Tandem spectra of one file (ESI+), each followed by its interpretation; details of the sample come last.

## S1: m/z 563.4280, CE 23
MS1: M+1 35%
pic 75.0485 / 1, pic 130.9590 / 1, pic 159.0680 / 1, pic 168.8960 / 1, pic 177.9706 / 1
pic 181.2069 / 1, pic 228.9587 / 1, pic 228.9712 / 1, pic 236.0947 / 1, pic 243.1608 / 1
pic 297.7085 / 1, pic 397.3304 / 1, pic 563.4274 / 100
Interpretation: Ion formula probably C32H60NaO6+. A better scan would help confirm this. tR 644 s.

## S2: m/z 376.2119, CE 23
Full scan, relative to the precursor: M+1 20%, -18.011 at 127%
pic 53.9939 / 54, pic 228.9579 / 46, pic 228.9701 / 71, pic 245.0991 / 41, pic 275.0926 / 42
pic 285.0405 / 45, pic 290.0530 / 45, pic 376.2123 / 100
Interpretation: Ion formula probably C21H30NO5+. A better scan would help confirm this. Some main peaks are unassigned, so the spectrum may be mixed. tR 645 s.

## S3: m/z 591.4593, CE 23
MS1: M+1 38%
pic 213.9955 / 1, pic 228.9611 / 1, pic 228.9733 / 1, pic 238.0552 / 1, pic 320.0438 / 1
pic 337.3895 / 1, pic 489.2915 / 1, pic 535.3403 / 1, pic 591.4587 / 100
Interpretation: The ion is C34H64NaO6+. Another ion of the same compound would help confirm this. tR 647 s.

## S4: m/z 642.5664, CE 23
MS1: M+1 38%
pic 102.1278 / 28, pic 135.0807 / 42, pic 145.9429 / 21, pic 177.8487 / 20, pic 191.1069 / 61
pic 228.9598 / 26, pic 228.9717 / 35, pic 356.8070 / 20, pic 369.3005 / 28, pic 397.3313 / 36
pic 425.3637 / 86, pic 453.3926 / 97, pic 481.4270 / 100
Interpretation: The ion is C38H76NO6+. Class: Glycerolipids. tR 648 s.
Peak formulas, by exact mass: m/z 135.0807 C9H11O+ | m/z 191.1069 C12H15O2+ | m/z 369.3005 C22H41O4+ | m/z 397.3313 C24H45O4+ | m/z 425.3637 C26H49O4+ | m/z 453.3926 C28H53O4+ (loss of C10H23NO2)

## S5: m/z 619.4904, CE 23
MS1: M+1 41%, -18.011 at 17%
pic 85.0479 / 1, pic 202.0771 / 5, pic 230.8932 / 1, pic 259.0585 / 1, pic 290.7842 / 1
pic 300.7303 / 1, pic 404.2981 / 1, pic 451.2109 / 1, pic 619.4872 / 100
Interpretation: The ion is C36H68NaO6+. Another ion of the same compound would help confirm this. tR 649 s.

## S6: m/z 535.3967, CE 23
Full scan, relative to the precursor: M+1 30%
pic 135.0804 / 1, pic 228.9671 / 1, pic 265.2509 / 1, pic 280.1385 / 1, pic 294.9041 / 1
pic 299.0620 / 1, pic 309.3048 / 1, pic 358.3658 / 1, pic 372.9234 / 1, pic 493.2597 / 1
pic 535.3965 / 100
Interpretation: Ion formula probably C30H56NaO6+. Another ion of the same compound would help confirm this. tR 653 s.

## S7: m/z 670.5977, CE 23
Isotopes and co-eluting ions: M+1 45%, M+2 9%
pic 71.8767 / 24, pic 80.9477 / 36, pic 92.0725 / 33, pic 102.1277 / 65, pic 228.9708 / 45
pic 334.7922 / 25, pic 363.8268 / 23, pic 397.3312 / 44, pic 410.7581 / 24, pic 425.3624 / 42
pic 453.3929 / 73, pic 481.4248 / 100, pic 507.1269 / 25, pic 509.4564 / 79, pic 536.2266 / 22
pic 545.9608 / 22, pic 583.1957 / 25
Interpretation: The ion is C40H80NO6+. Class: Glycerolipids. A better scan would help confirm this. tR 653 s.
Peak formulas, by exact mass: m/z 397.3312 C24H45O4+ | m/z 425.3624 C26H49O4+ | m/z 453.3929 C28H53O4+ | m/z 481.4248 C30H57O4+ (loss of C10H23NO2) | m/z 509.4564 C32H61O4+ (loss of C8H19NO2)

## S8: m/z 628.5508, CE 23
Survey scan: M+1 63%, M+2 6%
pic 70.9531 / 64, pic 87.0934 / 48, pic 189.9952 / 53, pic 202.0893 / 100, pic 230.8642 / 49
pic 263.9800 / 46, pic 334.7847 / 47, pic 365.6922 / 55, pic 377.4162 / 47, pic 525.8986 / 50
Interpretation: Ion formula probably C37H74NO6+. A better scan would help confirm this. Some main peaks are unassigned, so the spectrum may be mixed. tR 654 s.

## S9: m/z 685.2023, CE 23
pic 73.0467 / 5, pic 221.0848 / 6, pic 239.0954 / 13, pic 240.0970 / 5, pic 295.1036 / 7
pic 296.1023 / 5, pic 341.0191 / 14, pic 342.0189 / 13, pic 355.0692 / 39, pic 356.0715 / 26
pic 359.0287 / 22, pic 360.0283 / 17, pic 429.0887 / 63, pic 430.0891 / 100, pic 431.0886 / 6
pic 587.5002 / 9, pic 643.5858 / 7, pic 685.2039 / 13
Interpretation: Reads as siloxane background ion. The spectrum may be mixed. tR 655 s.

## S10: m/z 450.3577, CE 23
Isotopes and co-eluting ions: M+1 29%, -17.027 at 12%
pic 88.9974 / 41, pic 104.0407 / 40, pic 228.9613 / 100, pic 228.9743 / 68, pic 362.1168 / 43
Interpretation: Ion formula probably C27H48NO4+. Some main peaks are unassigned, so the spectrum may be mixed. tR 656 s.

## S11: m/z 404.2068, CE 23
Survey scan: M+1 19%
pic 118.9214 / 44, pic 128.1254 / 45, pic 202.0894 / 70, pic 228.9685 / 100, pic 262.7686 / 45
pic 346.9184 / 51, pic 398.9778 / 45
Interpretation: Ion formula probably C22H30NO6+. A better scan would help confirm this. Some main peaks are unassigned, so the spectrum may be mixed. tR 657 s.

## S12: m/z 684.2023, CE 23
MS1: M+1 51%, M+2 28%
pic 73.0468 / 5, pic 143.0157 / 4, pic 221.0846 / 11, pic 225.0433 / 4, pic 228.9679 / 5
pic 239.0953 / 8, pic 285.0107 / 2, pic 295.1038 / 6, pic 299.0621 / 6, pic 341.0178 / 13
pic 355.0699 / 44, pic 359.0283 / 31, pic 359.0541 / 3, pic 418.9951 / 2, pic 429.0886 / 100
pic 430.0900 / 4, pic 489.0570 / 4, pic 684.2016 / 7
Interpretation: Reads as siloxane background ion. tR 657 s.

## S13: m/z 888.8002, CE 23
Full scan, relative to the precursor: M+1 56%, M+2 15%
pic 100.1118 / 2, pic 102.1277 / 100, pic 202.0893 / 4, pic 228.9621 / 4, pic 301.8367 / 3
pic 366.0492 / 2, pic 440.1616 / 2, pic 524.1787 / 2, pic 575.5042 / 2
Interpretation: Ion formula probably C56H106NO6+. Class: Glycerolipids. tR 657 s.

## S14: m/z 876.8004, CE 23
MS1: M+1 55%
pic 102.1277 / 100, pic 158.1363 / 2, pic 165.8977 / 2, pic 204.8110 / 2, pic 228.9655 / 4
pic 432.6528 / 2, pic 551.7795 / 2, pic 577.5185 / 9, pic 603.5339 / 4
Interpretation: Ion formula probably C55H106NO6+. Class: Glycerolipids. tR 659 s.
Peak formulas, by exact mass: m/z 577.5185 C37H69O4+ | m/z 603.5339 C39H71O4+

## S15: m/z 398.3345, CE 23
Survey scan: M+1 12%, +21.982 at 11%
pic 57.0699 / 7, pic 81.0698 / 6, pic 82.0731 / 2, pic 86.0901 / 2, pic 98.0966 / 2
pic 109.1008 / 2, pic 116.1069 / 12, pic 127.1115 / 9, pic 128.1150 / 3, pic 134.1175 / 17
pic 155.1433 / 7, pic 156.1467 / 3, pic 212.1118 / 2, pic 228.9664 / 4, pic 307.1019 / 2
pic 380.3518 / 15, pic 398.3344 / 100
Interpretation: The ion is C24H45O4+. What was isolated is the M+1 isotope of that ion. tR 660 s.

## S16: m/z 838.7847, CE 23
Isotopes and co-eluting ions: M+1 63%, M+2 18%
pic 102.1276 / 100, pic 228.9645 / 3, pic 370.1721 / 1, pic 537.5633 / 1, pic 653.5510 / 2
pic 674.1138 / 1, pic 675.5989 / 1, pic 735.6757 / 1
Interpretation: Ion formula probably C52H104NO6+. tR 661 s.

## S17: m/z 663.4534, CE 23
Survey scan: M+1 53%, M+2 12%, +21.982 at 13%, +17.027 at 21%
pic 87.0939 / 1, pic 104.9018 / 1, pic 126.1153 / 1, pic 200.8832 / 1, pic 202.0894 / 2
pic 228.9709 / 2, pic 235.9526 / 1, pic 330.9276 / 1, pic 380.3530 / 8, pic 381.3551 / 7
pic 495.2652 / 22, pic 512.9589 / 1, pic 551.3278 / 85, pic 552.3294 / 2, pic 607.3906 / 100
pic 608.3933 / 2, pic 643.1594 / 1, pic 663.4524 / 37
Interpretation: Likely Tris(2,4-di-tert-butylphenyl)phosphate, CC(C)(C)c1ccc(OP(=O)(Oc2ccc(C(C)(C)C)cc2C(C)(C)C)Oc2ccc(C(C)(C)C)cc2C(C)(C)C)c(C(C)(C)C)c1 (C42H63O4P, [M+H]+). Class: Organic phosphoric acids and derivatives. tR 662 s.
Ranked candidates for C42H63O4P [M+H]+: Tris(2,4-di-tert-butylphenyl)phosphate, CC(C)(C)c1ccc(OP(=O)(Oc2ccc(C(C)(C)C)cc2C(C)(C)C)Oc2ccc(C(C)(C)C)cc2C(C)(C)C)c(C(C)(C)C)c1 78% | other 22%
Peak formulas, by exact mass: m/z 495.2652 C30H40O4P+ (loss of C12H24) | m/z 551.3278 C34H48O4P+ (loss of C8H16) | m/z 607.3906 C38H56O4P+ (loss of C4H8) | m/z 663.4524 C42H64O4P+ (precursor)

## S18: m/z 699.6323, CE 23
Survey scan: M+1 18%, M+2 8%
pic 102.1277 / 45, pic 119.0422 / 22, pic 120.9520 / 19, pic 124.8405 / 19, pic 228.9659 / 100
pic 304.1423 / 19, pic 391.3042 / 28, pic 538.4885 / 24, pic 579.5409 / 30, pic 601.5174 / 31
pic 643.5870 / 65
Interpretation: The ion is C42H84NO6+. What was isolated is the M+1 isotope of that ion. tR 662 s.

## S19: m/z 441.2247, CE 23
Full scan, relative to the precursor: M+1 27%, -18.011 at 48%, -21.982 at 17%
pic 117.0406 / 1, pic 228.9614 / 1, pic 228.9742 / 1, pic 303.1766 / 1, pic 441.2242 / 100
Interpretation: Ion formula probably C24H34NaO6+. tR 662 s.

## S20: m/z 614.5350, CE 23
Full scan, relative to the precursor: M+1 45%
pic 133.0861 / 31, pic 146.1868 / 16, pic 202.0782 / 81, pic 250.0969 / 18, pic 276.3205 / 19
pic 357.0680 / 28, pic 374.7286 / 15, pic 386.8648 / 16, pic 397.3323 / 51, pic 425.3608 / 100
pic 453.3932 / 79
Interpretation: The ion is C36H72NO6+. tR 663 s.

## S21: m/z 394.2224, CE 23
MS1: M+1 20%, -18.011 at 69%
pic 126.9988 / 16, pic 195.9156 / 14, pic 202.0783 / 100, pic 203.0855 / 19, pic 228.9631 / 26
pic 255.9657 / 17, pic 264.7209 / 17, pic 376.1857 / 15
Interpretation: Ion formula probably C21H32NO6+. A better scan would help confirm this. tR 663 s.
Ranked candidates for C21H28O6 [M+NH4]+: Bisphenol A bis(2,3-dihydroxypropyl) ether, CC(C)(c1ccc(OCC(O)CO)cc1)c1ccc(OCC(O)CO)cc1 10% | other 90%
Peak formulas, by exact mass: m/z 202.0783 C16H10+• | m/z 203.0855 C16H11+ (loss of C5H21NO6)

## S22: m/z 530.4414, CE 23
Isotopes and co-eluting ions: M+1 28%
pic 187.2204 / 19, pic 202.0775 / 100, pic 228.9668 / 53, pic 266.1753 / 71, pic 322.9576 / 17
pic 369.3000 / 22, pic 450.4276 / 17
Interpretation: Ion formula probably C30H60NO6+. tR 663 s.

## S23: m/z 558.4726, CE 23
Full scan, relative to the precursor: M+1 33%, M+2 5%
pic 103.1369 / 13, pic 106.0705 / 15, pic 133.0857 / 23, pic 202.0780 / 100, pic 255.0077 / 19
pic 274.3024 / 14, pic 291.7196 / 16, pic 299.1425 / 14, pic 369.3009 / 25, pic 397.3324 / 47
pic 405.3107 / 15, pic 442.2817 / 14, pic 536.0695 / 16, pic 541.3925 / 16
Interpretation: Ion formula probably C32H64NO6+. tR 664 s.

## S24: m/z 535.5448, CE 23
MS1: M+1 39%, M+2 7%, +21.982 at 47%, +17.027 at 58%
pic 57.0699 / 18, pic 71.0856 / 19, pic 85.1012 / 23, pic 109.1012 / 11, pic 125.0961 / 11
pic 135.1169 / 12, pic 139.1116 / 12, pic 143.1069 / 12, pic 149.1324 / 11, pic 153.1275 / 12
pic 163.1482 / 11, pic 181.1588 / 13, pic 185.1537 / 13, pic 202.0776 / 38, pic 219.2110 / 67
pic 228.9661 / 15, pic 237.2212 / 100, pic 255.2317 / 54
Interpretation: Ion formula probably C36H71O2+. A better scan would help confirm this. tR 664 s.
Ranked candidates for C36H70O2 [M+H]+: icosyl (Z)-hexadec-9-enoate, CCCCCCC=CCCCCCCCC(=O)OCCCCCCCCCCCCCCCCCCCC 14% | icosan-9-yl (Z)-hexadec-9-enoate, CCCCCCC=CCCCCCCCC(=O)OC(CCCCCCCC)CCCCCCCCCCC 5% | other 81%
Peak formulas, by exact mass: m/z 57.0699 C4H9+ | m/z 71.0856 C5H11+ | m/z 85.1012 C6H13+ | m/z 109.1012 C8H13+ | m/z 125.0961 C8H13O+ | m/z 135.1169 C10H15+ | m/z 139.1116 C9H15O+ | m/z 143.1069 C8H15O2+ | m/z 149.1324 C11H17+ | m/z 153.1275 C10H17O+ | m/z 163.1482 C12H19+ | m/z 181.1588 C12H21O+ | m/z 185.1537 C11H21O2+ | m/z 219.2110 C16H27+ | m/z 237.2212 C16H29O+ | m/z 255.2317 C16H31O2+

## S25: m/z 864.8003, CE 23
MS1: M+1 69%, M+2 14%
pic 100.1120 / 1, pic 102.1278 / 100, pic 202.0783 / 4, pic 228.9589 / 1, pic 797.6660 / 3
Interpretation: Ion formula probably C54H106NO6+. tR 664 s.

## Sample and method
Sample origin: Homo sapiens
Mass spectrometer: Thermo Orbitrap Exploris 240
Preparation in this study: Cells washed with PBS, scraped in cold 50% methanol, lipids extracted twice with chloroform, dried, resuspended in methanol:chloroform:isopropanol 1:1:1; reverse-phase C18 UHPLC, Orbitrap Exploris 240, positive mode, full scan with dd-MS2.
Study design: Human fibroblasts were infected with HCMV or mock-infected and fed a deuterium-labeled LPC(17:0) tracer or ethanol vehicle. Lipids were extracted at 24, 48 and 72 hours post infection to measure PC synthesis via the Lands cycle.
Material: cultured fibroblast cells
Treatment: HCMV infection (TB40/E-GFP)
Time: 24 hours post infection
Strain: HFF-hTERT fibroblasts
Dataset: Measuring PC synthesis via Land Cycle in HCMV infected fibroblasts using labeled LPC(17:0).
